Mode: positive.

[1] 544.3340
169.1336/100% [C9H17N2O+] 197.1285/73% [C10H17N2O2+] 330.2019/54% [C15H28N3O5+] 187.1441/21% [C9H19N2O2+] 134.0812/16% [C5H12NO3+] 312.1915/15% [C15H26N3O4+] 215.1395/14% [C10H19N2O3+] 170.1374/10% 331.2058/9% 198.1319/9% 86.0965/8% [C5H12N+] 233.1492/8% [C10H21N2O4+] 101.0711/5% [C4H9N2O+] 231.1417/4% 146.0620/4% 313.1990/4% 136.0772/3% 140.0697/3%
Result: Tentative composition C25H46N5O8+. (p = 0.56). RT 132 s.

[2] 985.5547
493.2810/100% 494.2842/33% 265.0858/12% 155.1180/8% [C8H15N2O+] 251.0700/5% [C16H11O3+] 464.2545/5% 229.2025/5% [C11H25N4O+] 98.0965/4% [C6H12N+] 495.2871/4% 450.2381/3% 476.2549/3% 214.1915/3% 266.0888/3% 100.0757/2% 119.0492/2% 112.1122/2% 322.1435/2%
Result: Tentative composition C56H73N8O8+. (p = 0.62). RT 133 s.

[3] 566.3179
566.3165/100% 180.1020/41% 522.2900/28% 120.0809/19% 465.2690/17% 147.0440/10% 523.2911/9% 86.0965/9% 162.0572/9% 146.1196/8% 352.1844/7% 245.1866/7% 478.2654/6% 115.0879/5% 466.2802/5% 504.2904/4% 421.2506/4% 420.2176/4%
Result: By mass alone: 120.0809 C8H10N+, 86.0965 C5H12N+. Possible markers: 120.0809 (phenylalanine immonium), 86.0965 (leucine or isoleucine immonium). RT 133 s.

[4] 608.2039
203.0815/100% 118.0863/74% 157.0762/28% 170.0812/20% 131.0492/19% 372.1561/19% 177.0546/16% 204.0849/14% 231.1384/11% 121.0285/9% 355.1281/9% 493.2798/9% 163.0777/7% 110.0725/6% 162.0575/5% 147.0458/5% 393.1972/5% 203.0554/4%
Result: By mass alone: 157.0762 C10H9N2+, 118.0863 C5H12NO2+. RT 133 s.

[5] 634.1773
121.0285/100% [C7H5O2+] 162.0551/74% [C9H8NO2+] 190.0499/32% [C10H8NO3+] 208.0606/22% [C10H10NO4+] 265.0704/14% [C13H13O6+] 139.0389/12% [C7H7O3+] 109.0285/11% [C6H5O2+] 334.0920/9% [C16H16NO7+] 163.0586/8% 122.0318/8% 81.0337/6% [C5H5O+] 283.0809/6% [C13H15O7+] 127.0390/6% [C6H7O3+] 97.0284/5% [C5H5O2+] 359.1926/4% 316.0832/4% 191.0535/4% 85.0294/3%
Result: Tentative composition C29H32NO15+. This scan alone may not settle the call. (p = 0.64). RT 134 s.

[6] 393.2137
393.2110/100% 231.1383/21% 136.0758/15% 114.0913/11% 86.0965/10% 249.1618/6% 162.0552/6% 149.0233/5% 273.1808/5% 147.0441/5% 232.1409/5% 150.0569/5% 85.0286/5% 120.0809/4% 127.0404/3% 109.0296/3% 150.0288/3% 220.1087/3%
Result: By mass alone: 120.0809 C8H10N+, 86.0965 C5H12N+, 85.0286 C4H5O2+. Possible markers: 120.0809 (phenylalanine immonium), 86.0965 (leucine or isoleucine immonium). RT 134 s.

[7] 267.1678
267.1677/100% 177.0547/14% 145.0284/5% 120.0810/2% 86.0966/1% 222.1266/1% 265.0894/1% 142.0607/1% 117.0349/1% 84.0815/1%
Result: Tentative composition C12H24N2NaO3+. Another ion of the same compound would help confirm this. RT 134 s.

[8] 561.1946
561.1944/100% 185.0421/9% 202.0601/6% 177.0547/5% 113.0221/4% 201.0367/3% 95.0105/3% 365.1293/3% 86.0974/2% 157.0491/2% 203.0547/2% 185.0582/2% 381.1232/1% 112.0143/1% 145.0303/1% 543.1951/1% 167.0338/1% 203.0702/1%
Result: By mass alone: 86.0974 C5H12N+. Possible markers: 86.0974 (leucine or isoleucine immonium). RT 134 s.

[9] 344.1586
344.1582/100% [precursor] 86.0965/26% [C5H12N+] 181.1339/8% [C10H17N2O+ (loss of C6H6NNaO3)] 187.1440/8% [C9H19N2O2+ (loss of C7H4NNaO2)] 199.1803/7% 130.0862/5% [C6H12NO2+] 147.0442/5% [C9H7O2+ (loss of C7H16N3NaO2)] 227.1756/3% 215.1425/3% [C15H19O+ (loss of CH4N3NaO3)] 182.0273/3% 231.1744/2% 186.0244/2% 137.0611/2% 129.1034/2% 299.1094/2% 85.0294/2% [C4H5O2+] 84.0452/2% [C4H6NO+] 87.1000/1%
Result: Ion C16H23N3NaO4+, likely [M+Na]+ of C16H23N3O4; structure open. Another ion of the same compound would help confirm this. (p = 0.81). RT 135 s.

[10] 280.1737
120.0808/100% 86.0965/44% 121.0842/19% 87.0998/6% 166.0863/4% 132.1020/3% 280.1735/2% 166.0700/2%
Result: Ion C15H23N2O3+, likely [M+H]+ of C15H22N2O3; structure open. The selected precursor is its M+1 isotope peak. (p = 0.75). RT 135 s.

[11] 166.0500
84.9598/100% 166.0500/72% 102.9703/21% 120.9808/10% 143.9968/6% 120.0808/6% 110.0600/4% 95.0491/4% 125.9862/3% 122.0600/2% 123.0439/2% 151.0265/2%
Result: Likely calcium adduct ion: CaC2H12N3O3+. (p = 0.59). RT 136 s.

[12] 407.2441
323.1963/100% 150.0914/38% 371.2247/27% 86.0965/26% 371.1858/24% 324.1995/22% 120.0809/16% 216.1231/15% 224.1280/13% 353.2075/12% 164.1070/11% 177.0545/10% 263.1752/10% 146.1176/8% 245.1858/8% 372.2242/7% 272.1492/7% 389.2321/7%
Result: Precursor loses 2 H2O to 371.2247. By mass alone: 120.0809 C8H10N+, 86.0965 C5H12N+. Possible markers: 120.0809 (phenylalanine immonium), 86.0965 (leucine or isoleucine immonium). RT 136 s.

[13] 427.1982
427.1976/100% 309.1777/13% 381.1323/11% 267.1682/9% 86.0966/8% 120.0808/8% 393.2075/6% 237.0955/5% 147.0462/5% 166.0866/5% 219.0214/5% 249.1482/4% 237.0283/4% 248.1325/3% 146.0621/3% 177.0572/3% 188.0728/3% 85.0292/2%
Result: By mass alone: 120.0808 C8H10N+, 86.0966 C5H12N+, 85.0292 C4H5O2+. Possible markers: 120.0808 (phenylalanine immonium), 86.0966 (leucine or isoleucine immonium). RT 137 s.

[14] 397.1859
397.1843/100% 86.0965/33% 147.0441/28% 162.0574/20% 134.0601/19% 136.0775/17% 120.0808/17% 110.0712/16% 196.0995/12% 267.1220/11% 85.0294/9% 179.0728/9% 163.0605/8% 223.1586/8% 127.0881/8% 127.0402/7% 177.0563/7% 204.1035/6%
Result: By mass alone: 120.0808 C8H10N+, 86.0965 C5H12N+, 85.0294 C4H5O2+. Possible markers: 120.0808 (phenylalanine immonium), 86.0965 (leucine or isoleucine immonium). RT 137 s.

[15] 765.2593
765.2576/100% [precursor] 603.2051/25% [C28H36NaO13+ (loss of C6H10O5)] 162.0553/11% 177.0548/10% [C10H9O3+] 604.2085/8% 185.0453/4% [C8H9O5+] 127.0402/2% 441.1540/2% 86.0972/2% 190.0517/1% 208.0623/1% 449.1514/1% [C15H29O15+] 440.1487/1% 147.0453/1% 602.2020/1% 425.1374/1% 81.0340/1% [C5H5O+] 146.0615/1%
Result: [M+Na]+ of C34H46O18; a weak lead is Eleutheroside E, COc1cc(C2OCC3C(c4cc(OC)c(OC5OC(CO)C(O)C(O)C5O)c(OC)c4)OCC23)cc(OC)c1OC1OC(CO)C(O)C(O)C1O or something close to it. Class: Lignan glycosides. (p = 0.57). RT 137 s.
Ranked candidates for C34H46O18 [M+Na]+: Eleutheroside E, COc1cc(C2OCC3C(c4cc(OC)c(OC5OC(CO)C(O)C(O)C5O)c(OC)c4)OCC23)cc(OC)c1OC1OC(CO)C(O)C(O)C1O: 57% | COc1cc2c(c(OC)c1OC1OC(CO)C(O)C(O)C1O)C1c3c(cc(OC)c(OC4OC(CO)C(O)C(O)C4O)c3OC)OCC(C2)C1CO (in silico): 4% | none of these: 39%

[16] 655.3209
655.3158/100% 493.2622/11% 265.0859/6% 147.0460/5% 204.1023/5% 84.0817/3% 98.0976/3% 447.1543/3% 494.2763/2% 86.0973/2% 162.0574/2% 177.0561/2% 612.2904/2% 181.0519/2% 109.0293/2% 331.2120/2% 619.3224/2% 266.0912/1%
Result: By mass alone: 109.0293 C6H5O2+, 86.0973 C5H12N+, 84.0817 C5H10N+. Possible markers: 86.0973 (leucine or isoleucine immonium), 84.0817 (lysine or pipecolate immonium). RT 137 s.

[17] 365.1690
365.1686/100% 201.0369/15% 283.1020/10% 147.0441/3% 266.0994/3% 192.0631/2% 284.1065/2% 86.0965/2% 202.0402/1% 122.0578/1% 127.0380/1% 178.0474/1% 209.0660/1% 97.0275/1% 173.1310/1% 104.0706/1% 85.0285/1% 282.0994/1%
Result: By mass alone: 104.0706 C4H10NO2+, 86.0965 C5H12N+, 85.0285 C4H5O2+. RT 138 s.

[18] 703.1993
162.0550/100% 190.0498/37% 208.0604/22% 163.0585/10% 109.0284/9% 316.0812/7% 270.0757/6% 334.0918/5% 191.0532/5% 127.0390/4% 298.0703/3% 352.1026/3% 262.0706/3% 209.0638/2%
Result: Tentative formulas, best first: C29H39N2O16S+, score 0.12. RT 138 s.

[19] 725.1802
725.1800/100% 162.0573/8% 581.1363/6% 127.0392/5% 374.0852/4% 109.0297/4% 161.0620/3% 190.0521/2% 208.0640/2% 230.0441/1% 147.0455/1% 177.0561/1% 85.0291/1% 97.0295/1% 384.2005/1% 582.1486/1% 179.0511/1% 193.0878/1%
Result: By mass alone: 85.0291 C4H5O2+. RT 138 s.

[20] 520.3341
89.0598/100% [C4H9O2+] 177.0547/72% [C10H9O3+] 133.0860/69% [C6H13O3+] 177.1124/24% [C8H17O4+] 145.0285/15% [C9H5O2+] 120.0808/13% 503.3087/12% [C22H47O12+ (loss of NH3)] 313.0809/12% 86.0965/11% 178.0582/11% 87.0442/10% [C4H7O2+] 85.0286/10% [C4H5O2+] 341.0768/10% 136.0757/9% 163.0391/9% [C9H7O3+] 127.0389/8% [C6H7O3+] 109.0285/7% [C6H5O2+] 268.0812/7%
Result: [M+NH4]+ of C22H46O12, probably undecaethylene glycol, OCCOCCOCCOCCOCCOCCOCCOCCOCCOCCOCCO. (p = 0.87). RT 138 s.
Ranked candidates for C22H46O12 [M+NH4]+: undecaethylene glycol, OCCOCCOCCOCCOCCOCCOCCOCCOCCOCCOCCO: 87% | none of these: 13%

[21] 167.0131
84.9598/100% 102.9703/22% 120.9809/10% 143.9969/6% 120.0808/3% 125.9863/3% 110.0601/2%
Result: Likely inorganic or metal-containing ion. (p = 0.80). RT 139 s.

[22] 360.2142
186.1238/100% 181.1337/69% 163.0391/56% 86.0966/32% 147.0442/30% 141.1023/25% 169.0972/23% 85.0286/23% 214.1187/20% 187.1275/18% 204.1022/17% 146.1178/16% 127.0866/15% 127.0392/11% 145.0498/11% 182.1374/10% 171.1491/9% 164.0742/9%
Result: By mass alone: 146.1178 C7H16NO2+, 127.0392 C6H7O3+, 86.0966 C5H12N+, 85.0286 C4H5O2+. Possible markers: 86.0966 (leucine or isoleucine immonium). RT 139 s.

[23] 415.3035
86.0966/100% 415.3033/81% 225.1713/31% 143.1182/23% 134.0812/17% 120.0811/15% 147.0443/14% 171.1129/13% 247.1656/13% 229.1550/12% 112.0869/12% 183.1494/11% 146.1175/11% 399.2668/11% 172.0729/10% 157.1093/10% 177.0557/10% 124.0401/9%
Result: By mass alone: 143.1182 C7H15N2O+, 134.0812 C5H12NO3+, 124.0401 C6H6NO2+, 120.0811 C8H10N+, 112.0869 C5H10N3+, 86.0966 C5H12N+. Possible markers: 86.0966 (leucine or isoleucine immonium). Tentative formulas, best first: C19H39N6O4+, score 0.29. RT 140 s.

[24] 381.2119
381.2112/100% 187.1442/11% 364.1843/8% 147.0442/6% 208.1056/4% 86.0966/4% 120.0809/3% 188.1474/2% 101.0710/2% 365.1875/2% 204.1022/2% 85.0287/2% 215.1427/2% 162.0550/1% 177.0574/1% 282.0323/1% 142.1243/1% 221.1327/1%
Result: Precursor loses NH3 to 364.1843. By mass alone: 120.0809 C8H10N+, 101.0710 C4H9N2O+, 86.0966 C5H12N+, 85.0287 C4H5O2+. Possible markers: 120.0809 (phenylalanine immonium), 86.0966 (leucine or isoleucine immonium). RT 140 s.

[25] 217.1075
155.0704/100% [C8H11O3+ (loss of C2H6O2)] 173.0810/91% [C8H13O4+ (loss of C2H4O)] 217.1072/73% [precursor] 111.0442/58% [C6H7O2+ (loss of C4H10O3)] 129.0547/20% [C6H9O3+ (loss of C4H8O2)] 83.0494/17% [C5H7O+ (loss of C5H10O4)] 101.0598/16% [C5H9O2+ (loss of C5H8O3)] 89.0598/12% [C4H9O2+ (loss of C6H8O3)] 156.0737/10% 199.0965/10% [C10H15O4+ (loss of H2O)] 174.0845/10% 86.0966/6% 98.9755/6% 178.0504/5% 127.0755/5% [C7H11O2+ (loss of C3H6O3)] 112.0475/5% 202.0864/5% 160.0757/4%
Result: Tentatively Lactone G (AA-DEG), O=C1CCCCC(=O)OCCOCCO1 (C10H16O5, [M+H]+). (p = 0.62). RT 141 s.
Ranked candidates for C10H16O5 [M+H]+: Lactone G (AA-DEG), O=C1CCCCC(=O)OCCOCCO1: 62% | none of these: 38%

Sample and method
Organism or sample type: Zea mays
Acquired on: Q-Exactive
Study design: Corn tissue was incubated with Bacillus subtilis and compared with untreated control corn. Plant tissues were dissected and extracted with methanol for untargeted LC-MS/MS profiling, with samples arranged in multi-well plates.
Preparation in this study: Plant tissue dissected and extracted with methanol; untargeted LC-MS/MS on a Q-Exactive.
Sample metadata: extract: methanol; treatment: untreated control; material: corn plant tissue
Data set: Corn-Bacillus Interaction V
